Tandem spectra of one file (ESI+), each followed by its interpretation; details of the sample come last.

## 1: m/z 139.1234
139.123, 100 C8H15N2+ (precursor) / 74.097, 14 C4H12N+ / 116.972, 13 / 98.097, 9 C6H12N+ / 111.092, 6 C6H11N2+ / 97.076, 5 C5H9N2+ / 70.065, 4 C4H8N+ / 121.040, 3 / 96.081, 2 C6H10N+ / 113.964, 2 / 98.961, 2 / 124.113, 2 / 98.060, 1 / 72.937, 1
Annotation: Best ion formula, uncertain: C8H15N2+. A better scan would help confirm this. Estimated probability 0.72. Eluted at 6.0 min.

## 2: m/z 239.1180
239.118, 100 C15H15N2O+ (precursor) / 146.060, 30 C9H8NO+ / 90.977, 29 / 147.068, 26 C9H9NO+• / 123.081, 15 C8H11O+ / 89.060, 14 / 198.091, 10 C13H12NO+ / 100.112, 7 / 118.065, 6 C8H8N+ / 121.101, 6 / 211.123, 5 C14H15N2+ / 135.117, 4 / 224.094, 4 C14H12N2O+• / 222.092, 4 C15H12NO+
Annotation: Best ion formula, uncertain: C15H15N2O+. The call may need more than this one scan. Estimated probability 0.84. Eluted at 6.6 min.

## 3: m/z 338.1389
338.138, 100 C20H20NO4+ (precursor) / 203.034, 45 C11H7O4+ / 307.120, 14 C19H17NO3+• / 209.079, 12 / 95.085, 10 C7H11+ / 69.070, 10 C5H9+ / 322.106, 9 / 306.113, 9 C19H16NO3+ / 135.117, 9 C10H15+ / 184.889, 9 / 57.070, 9 C4H9+ / 80.948, 8 / 99.080, 7 C6H11O+ / 123.117, 7
Annotation: Best ion formula, uncertain: C20H20NO4+. Estimated probability 0.61. Eluted at 6.3 min.

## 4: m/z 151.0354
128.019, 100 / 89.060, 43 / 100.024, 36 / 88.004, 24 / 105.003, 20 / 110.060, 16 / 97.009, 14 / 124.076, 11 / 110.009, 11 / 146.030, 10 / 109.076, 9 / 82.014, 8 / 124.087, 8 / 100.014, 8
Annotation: Probably not a sample metabolite as such: magnesium adduct ion, MgC5H7N2O2+. A better scan would help confirm this. Estimated probability 0.80. Eluted at 6.3 min.

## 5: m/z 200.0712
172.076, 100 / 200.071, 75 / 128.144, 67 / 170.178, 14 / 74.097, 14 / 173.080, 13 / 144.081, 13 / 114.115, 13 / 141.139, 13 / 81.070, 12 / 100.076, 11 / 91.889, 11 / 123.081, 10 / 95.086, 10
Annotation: Best ion formula, uncertain: C12H10NO2+. The call may need more than this one scan. Eluted at 6.1 min.

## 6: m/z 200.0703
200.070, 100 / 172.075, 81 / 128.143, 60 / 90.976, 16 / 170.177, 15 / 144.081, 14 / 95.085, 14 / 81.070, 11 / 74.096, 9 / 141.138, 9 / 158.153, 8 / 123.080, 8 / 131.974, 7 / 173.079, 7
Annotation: Best ion formula, uncertain: C12H10NO2+. The call may need more than this one scan. Eluted at 6.4 min.

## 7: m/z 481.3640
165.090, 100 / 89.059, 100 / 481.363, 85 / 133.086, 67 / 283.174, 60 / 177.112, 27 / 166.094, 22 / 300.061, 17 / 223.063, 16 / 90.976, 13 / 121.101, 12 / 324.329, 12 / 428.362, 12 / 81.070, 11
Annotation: Fragments with one fitting formula: 89.059 C4H9O2+, 81.070 C6H9+. No formula scored well. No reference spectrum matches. Eluted at 6.4 min.

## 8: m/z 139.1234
139.123, 100 C8H15N2+ (precursor) / 74.097, 24 C4H12N+ / 116.972, 19 / 98.071, 12 / 98.097, 11 C6H12N+ / 97.076, 9 C5H9N2+ / 111.092, 7 C6H11N2+ / 122.072, 6 / 98.961, 5 / 121.040, 5 / 70.066, 3 C4H8N+ / 57.935, 3 / 99.055, 3 / 111.055, 2
Annotation: Best ion formula, uncertain: C8H15N2+. A better scan would help confirm this. Estimated probability 0.85. Eluted at 6.6 min.

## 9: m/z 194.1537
135.117, 100 C10H15+ / 194.154, 31 C12H20NO+ (precursor) / 89.059, 26 / 135.044, 20 / 136.120, 13 / 107.085, 10 C8H11+ / 133.086, 9 / 93.070, 9 C7H9+ / 58.065, 9 C3H8N+ / 149.059, 8 / 124.087, 8 / 149.961, 7 / 60.045, 6 C2H6NO+ / 172.977, 6
Annotation: Best ion formula, uncertain: C12H20NO+. The call may need more than this one scan. Estimated probability 0.73. Eluted at 6.4 min.

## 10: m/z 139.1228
139.123, 100 C8H15N2+ (precursor) / 74.096, 22 C4H12N+ / 116.972, 19 / 98.096, 11 C6H12N+ / 111.091, 6 C6H11N2+ / 97.076, 6 C5H9N2+ / 121.039, 5 / 70.065, 4 C4H8N+ / 113.963, 3 / 96.081, 3 C6H10N+ / 98.961, 2 / 124.112, 2 / 57.935, 1 / 111.055, 1
Annotation: Best ion formula, uncertain: C8H15N2+. A better scan would help confirm this. Estimated probability 0.85. Eluted at 6.2 min.

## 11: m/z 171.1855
100.112, 100 C6H14N+ / 89.071, 20 / 72.045, 14 / 128.143, 13 C8H18N+ / 101.116, 8 / 86.097, 7 C5H12N+ / 83.086, 5 C6H11+ / 72.081, 5 C4H10N+ / 171.186, 4 C10H23N2+ (precursor) / 95.086, 3 / 109.101, 3 / 72.043, 3 / 111.081, 3 / 55.055, 3
Annotation: Likely formula C10H22N2 ([M+H]+, ion C10H23N2+). Estimated probability 0.87. Eluted at 6.3 min.

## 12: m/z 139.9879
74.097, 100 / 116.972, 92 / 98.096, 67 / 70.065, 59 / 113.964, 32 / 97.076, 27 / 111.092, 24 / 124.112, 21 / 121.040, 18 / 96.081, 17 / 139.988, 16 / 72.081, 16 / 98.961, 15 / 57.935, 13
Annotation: Likely inorganic or metal-containing ion. A better scan would help confirm this. Estimated probability 0.78. Eluted at 6.3 min.

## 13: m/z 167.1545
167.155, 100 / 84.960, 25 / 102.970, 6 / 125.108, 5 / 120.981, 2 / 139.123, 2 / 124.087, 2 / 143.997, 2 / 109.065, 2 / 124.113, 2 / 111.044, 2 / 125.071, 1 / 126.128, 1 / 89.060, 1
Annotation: Best ion formula, uncertain: C10H19N2+. The call may need more than this one scan. Eluted at 6.1 min.

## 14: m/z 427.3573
165.091, 100 C10H13O2+ / 166.095, 13 / 205.123, 13 C13H17O2+ / 343.222, 12 / 109.101, 9 C8H13+ / 81.070, 6 C6H9+ / 95.086, 5 C7H11+ / 69.070, 4 C5H9+ / 123.117, 4 C9H15+ / 111.117, 4 / 427.356, 3 C29H47O2+ (precursor) / 57.070, 3 / 83.086, 3 / 149.096, 3
Annotation: Likely formula C29H46O2 ([M+H]+, ion C29H47O2+). Likely class: Prenol lipids. Estimated probability 0.76. Eluted at 6.1 min.
Possible structures for C29H46O2 [M+H]+ (probability): CC(C)=CCCC(C)=CCCC(C)CCCC1(C)CCc2c(C)c(O)c(C)c(C)c2O1, p=30%; CC(C)=CCCC(C)=CCCC(C)=CCCC(C)CCc1c(C)c(O)c(C)c(C)c1O, p=5%; something else, p=65%

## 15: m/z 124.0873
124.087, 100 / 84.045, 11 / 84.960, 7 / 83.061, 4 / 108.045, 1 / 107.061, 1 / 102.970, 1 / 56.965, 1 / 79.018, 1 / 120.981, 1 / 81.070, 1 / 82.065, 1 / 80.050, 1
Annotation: Best ion formula, uncertain: C6H10N3+. The call may need more than this one scan. Eluted at 6.0 min.

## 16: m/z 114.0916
114.092, 100 C6H12NO+ (precursor) / 72.081, 67 C4H10N+ / 70.066, 43 C4H8N+ / 96.081, 25 C6H10N+ / 73.076, 23 / 71.029, 19 / 74.097, 16 / 83.061, 12 / 98.097, 11 / 58.066, 9 C3H8N+ / 56.050, 8 C3H6N+ / 55.055, 8 C4H7+ / 86.084, 6 / 69.070, 6 C5H9+
Annotation: Likely formula C6H11NO ([M+H]+, ion C6H12NO+). Estimated probability 0.75. Eluted at 6.5 min.

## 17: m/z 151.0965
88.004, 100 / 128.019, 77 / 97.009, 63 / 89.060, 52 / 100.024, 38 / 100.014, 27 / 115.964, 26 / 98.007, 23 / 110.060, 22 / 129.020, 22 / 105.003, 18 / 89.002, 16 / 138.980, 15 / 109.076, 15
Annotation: Composition C6H15O4+; not identified further. Some main peaks are unassigned, so the spectrum may be mixed. Eluted at 6.5 min.

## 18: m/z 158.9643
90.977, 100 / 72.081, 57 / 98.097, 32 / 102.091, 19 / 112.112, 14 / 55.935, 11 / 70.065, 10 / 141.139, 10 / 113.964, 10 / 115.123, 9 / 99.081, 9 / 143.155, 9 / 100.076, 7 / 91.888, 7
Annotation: No formula scored well. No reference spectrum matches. Eluted at 6.0 min.

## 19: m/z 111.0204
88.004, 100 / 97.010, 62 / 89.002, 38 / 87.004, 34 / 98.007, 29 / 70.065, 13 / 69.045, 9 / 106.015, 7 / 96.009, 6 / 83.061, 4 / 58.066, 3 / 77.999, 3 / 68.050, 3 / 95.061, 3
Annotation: No formula scored well. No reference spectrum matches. Eluted at 6.6 min.

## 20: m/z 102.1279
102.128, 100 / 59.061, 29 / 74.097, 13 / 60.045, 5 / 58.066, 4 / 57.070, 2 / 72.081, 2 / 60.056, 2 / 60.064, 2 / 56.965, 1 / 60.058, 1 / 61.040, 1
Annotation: Composition C6H16N+; not identified further. Eluted at 6.6 min.

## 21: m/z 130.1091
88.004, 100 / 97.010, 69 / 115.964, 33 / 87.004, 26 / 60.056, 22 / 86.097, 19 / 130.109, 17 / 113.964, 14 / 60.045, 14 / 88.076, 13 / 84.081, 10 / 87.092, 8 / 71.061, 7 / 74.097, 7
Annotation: Best ion formula, uncertain: C4H12N5+. Some main peaks are unassigned, so the spectrum may be mixed. Eluted at 6.5 min.

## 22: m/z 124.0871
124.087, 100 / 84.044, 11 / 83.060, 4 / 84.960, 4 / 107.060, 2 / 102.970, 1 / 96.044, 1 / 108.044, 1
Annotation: Best ion formula, uncertain: C6H10N3+. Eluted at 6.2 min.

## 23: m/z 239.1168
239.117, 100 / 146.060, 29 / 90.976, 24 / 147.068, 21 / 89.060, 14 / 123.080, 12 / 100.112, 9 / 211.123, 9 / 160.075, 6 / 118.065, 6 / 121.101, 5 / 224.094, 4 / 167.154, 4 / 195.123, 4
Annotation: Precursor loses CO to 211.123. Fragments with one fitting formula: 123.080 C8H11O+, 121.101 C9H13+, 118.065 C8H8N+, 100.112 C6H14N+, 89.060 C4H9O2+. No formula scored well. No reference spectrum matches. Eluted at 6.2 min.

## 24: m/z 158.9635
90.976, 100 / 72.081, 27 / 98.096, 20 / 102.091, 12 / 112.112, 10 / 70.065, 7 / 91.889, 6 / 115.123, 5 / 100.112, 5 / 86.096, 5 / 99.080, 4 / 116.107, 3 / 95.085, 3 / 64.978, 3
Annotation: No formula scored well. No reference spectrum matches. Eluted at 6.4 min.

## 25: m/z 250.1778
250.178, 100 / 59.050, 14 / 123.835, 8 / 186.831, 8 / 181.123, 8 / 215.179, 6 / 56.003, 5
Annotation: Composition C13H25NNaO2+; not identified further. This ion alone may not settle the call. Eluted at 6.1 min.

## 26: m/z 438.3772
89.059, 100 / 239.148, 69 / 133.086, 59 / 90.976, 16 / 240.152, 13 / 95.085, 13 C7H11+ / 71.086, 8 C5H11+ / 80.948, 8 / 355.793, 7 / 177.111, 7 / 175.148, 7 C13H19+ / 264.990, 6 / 209.978, 6 / 109.101, 6 C8H13+
Annotation: Likely formula C23H48O6 ([M+NH4]+, ion C23H52NO6+). Estimated probability 0.87. Eluted at 6.4 min.
Possible structures for C23H48O6 [M+NH4]+ (probability): 2-[2-[2-[2-(2-tridecoxyethoxy)ethoxy]ethoxy]ethoxy]ethanol, CCCCCCCCCCCCCOCCOCCOCCOCCOCCO, p=13%; CCCCCCCCCCCC(C)OCCOCCOCCOCCOCCO (in silico), p=8%; CCCCCCCC(CCCCC)OCCOCCOCCOCCOCCO, p=3%; something else, p=76%

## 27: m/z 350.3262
151.096, 100 C6H15O4+ / 89.060, 89 / 133.086, 15 / 152.100, 10 / 90.063, 7 / 90.977, 5 / 57.070, 5 C4H9+ / 71.086, 4 C5H11+ / 109.101, 4 C8H13+ / 107.070, 4 C4H11O3+ / 267.153, 3 / 81.070, 3 / 120.149, 3 / 95.085, 3
Annotation: [M+NH4]+ of C19H40O4; a weak lead is 2-[2-(2-tridecoxyethoxy)ethoxy]ethanol, CCCCCCCCCCCCCOCCOCCOCCO or something close to it. Likely class: Organooxygen compounds. Estimated probability 0.50. Eluted at 6.3 min.
Possible structures for C19H40O4 [M+NH4]+ (probability): 2-[2-(2-tridecoxyethoxy)ethoxy]ethanol, CCCCCCCCCCCCCOCCOCCOCCO, p=50%; 2-[2-(2-tridecan-2-yloxyethoxy)ethoxy]ethanol, CCCCCCCCCCCC(C)OCCOCCOCCO, p=9%; something else, p=41%

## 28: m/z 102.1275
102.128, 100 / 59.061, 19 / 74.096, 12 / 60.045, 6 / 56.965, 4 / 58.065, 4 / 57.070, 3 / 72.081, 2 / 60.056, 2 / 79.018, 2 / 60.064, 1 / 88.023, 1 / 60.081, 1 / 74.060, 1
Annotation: Composition C6H16N+; not identified further. Eluted at 6.2 min.

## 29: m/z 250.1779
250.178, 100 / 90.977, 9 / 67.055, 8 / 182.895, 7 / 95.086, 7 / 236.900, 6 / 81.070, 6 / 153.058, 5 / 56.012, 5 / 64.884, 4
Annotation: Composition C13H25NNaO2+; not identified further. This ion alone may not settle the call. Eluted at 6.5 min.

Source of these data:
Organism or sample type: Homo sapiens
Instrument: Q Exactive
Preparation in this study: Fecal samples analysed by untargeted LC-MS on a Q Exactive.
Material: feces
Clinical group: inflammatory bowel disease
Title: IBD Stool Samples Metabolomics
